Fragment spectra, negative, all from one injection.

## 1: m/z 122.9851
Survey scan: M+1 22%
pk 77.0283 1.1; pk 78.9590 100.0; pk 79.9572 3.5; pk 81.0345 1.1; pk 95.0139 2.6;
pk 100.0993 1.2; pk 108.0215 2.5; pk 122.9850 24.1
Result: No formula scored well. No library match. Retention time: 552 s. CE 40.

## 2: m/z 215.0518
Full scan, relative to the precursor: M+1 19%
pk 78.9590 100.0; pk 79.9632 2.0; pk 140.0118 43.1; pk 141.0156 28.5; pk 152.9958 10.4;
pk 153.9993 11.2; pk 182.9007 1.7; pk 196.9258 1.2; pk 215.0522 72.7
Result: Ion formula C5H13NO6P-; adduct and structure open. Class: Glycerophospholipids. What was isolated is the M+1 isotope of that ion. Estimated probability 0.98. Retention time: 556 s. CE 40.

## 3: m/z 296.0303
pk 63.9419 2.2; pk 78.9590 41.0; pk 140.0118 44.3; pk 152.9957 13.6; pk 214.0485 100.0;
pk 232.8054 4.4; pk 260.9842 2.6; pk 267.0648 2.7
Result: Tentative formulas, best first: C5H16NO9P2-, score 0.84. If C5H16NO9P2-: main product ions: 214.0485 C5H13NO6P-, 152.9957 C3H6O5P-, 140.0118 C2H7NO4P-, 78.9590 O3P-. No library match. Retention time: 557 s. CE 40.

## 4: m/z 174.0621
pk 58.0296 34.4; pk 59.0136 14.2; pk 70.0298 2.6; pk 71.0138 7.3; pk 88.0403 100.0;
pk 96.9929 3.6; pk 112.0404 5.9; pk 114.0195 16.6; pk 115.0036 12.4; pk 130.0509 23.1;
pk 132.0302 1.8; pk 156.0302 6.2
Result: No formula scored well. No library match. The spectrum may be mixed. Retention time: 558 s. CE 40.

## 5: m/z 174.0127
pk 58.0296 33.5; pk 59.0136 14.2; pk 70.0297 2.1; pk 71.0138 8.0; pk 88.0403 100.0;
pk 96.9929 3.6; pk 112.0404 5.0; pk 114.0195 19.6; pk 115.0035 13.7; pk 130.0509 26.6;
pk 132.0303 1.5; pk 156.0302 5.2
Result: No formula scored well. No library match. The spectrum may be mixed. Retention time: 558 s. CE 40.

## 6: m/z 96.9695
pk 78.9590 100.0 O3P-; pk 96.9694 18.1 H2O4P- (precursor)
Result: Ion formula probably H2O4P-. Possibly formed in the source. Estimated probability 0.75. Retention time: 560 s. CE 40.

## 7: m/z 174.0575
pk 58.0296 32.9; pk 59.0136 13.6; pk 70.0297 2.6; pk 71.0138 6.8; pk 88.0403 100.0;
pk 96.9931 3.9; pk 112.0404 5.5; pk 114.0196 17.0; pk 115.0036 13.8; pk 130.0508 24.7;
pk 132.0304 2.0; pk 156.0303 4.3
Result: Low-mass fragments fit 112.0404 C5H6NO2-, 88.0403 C3H6NO2-, 71.0138 C3H3O2-, 59.0136 C2H3O2-, 58.0296 C2H4NO-. No formula scored well. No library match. The spectrum may be mixed. Retention time: 560 s. CE 40.

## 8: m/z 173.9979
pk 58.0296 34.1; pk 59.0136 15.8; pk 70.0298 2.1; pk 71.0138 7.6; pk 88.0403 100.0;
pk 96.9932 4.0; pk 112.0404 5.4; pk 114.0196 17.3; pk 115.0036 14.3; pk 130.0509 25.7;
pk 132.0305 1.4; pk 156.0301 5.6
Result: Low-mass fragments fit 115.0036 C4H3O4-, 114.0196 C4H4NO3-, 71.0138 C3H3O2-, 59.0136 C2H3O2-, 58.0296 C2H4NO-. No formula scored well. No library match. The spectrum may be mixed. Retention time: 561 s. CE 40.

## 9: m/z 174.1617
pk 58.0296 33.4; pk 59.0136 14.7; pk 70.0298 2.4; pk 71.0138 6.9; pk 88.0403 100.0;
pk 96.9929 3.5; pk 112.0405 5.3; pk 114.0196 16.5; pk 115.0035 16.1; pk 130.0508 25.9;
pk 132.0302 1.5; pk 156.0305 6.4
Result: Low-mass fragments fit 58.0296 C2H4NO-. No formula scored well. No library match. The spectrum may be mixed. Retention time: 561 s. CE 40.

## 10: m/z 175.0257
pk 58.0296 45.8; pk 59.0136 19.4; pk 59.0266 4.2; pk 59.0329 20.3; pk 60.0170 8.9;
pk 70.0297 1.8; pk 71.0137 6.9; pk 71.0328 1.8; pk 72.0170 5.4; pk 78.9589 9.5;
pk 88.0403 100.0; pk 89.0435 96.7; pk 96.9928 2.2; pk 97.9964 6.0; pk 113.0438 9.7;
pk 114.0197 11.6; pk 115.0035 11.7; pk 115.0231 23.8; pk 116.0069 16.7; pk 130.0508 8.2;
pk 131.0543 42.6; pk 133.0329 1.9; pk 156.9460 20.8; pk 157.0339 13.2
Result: Low-mass fragments fit 115.0035 C4H3O4-, 114.0197 C4H4NO3-, 71.0137 C3H3O2-, 59.0136 C2H3O2-, 58.0296 C2H4NO-. No formula scored well. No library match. The spectrum may be mixed. Retention time: 563 s. CE 40.

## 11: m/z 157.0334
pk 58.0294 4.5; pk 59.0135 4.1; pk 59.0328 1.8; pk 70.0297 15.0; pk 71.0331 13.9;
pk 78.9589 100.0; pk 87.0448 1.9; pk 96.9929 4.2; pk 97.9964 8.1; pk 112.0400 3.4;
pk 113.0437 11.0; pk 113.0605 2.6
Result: Ion formula C6H6NO4-; adduct and structure open. What was isolated is the M+1 isotope of that ion. The spectrum may be mixed. Retention time: 563 s. CE 40.

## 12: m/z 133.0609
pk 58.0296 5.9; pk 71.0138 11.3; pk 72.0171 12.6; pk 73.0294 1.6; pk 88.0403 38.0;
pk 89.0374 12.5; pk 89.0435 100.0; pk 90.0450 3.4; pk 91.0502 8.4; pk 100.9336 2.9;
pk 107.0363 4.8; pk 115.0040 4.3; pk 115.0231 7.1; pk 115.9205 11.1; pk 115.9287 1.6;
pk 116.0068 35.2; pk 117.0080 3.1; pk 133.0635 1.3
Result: Precursor loses CH3NO to 88.0403. Low-mass fragments fit 88.0403 C3H6NO2-, 71.0138 C3H3O2-, 58.0296 C2H4NO-. No formula scored well. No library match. The spectrum may be mixed. Retention time: 564 s. CE 40.

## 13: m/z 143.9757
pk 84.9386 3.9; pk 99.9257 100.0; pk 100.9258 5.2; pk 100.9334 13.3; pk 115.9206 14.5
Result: Likely inorganic or metal-containing ion. Estimated probability 0.65. The spectrum may be mixed. Retention time: 565 s. CE 40.

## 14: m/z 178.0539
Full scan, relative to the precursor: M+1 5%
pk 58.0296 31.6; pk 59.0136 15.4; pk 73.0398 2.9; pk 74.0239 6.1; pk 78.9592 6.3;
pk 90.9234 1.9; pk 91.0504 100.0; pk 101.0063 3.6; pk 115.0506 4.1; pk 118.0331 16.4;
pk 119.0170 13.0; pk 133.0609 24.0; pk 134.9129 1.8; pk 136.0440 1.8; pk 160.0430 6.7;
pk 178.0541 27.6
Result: Precursor loses C2H4O2 to 118.0331. Low-mass fragments fit 59.0136 C2H3O2-, 58.0296 C2H4NO-. No formula scored well. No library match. Retention time: 566 s. CE 40.

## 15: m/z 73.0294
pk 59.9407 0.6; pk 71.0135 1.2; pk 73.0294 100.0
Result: Ion formula C3H5O2-; adduct and structure open. Possibly formed in the source. Retention time: 567 s. CE 40.

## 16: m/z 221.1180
pk 71.0496 4.4 C4H7O-; pk 91.0187 5.5; pk 93.0345 100.0 C6H5O-; pk 99.0813 10.8 C6H11O-; pk 137.0243 84.8 C7H5O3-;
pk 149.0597 3.3; pk 156.9354 3.5; pk 206.1268 12.2; pk 221.1180 59.5 C13H17O3- (precursor)
Result: Tentatively Hexyl salicylate, CCCCCCOC(=O)c1ccccc1O or a related isomer (C13H18O3, [M-H]-). Class: Benzene and substituted derivatives. Estimated probability 0.51. Retention time: 568 s. CE 40.
Candidates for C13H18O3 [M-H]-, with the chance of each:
  Hexyl salicylate, CCCCCCOC(=O)c1ccccc1O, p=39%
  not listed, p=61%

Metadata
MS platform: Thermo Q Exactive HF-X Orbitrap
Preparation in this study: Tissue (10 mg) extracted in 80% methanol with heavy-labelled internal standards; HILIC ZIC-pHILIC pH 9; Q Exactive HF-X, positive/negative polarity switching, full MS; pooled QC injected regularly.
Run type: pooled QC
Method: data-dependent MS/MS, negative mode
Sample metadata: chromatography: HILIC; SeQuant ZIC- pHILIC (150 x 2.1mm,5um); material: Brain
Dataset: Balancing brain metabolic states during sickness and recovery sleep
